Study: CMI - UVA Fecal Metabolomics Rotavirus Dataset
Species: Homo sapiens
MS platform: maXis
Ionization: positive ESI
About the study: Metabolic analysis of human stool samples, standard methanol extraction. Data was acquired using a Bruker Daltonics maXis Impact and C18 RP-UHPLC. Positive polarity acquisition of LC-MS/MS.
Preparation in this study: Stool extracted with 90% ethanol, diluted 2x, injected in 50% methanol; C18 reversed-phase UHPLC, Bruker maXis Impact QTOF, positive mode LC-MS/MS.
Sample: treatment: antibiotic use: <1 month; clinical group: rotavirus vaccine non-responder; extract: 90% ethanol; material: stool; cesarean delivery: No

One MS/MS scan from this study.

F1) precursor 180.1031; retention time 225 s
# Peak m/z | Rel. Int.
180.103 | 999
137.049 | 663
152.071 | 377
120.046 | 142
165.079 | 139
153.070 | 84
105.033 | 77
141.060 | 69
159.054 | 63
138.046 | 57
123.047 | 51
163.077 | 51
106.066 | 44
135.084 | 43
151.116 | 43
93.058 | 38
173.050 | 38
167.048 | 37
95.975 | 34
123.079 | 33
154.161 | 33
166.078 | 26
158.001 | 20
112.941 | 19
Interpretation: Ion formula C10H14NO2+; adduct and structure open. A better scan would help confirm this.
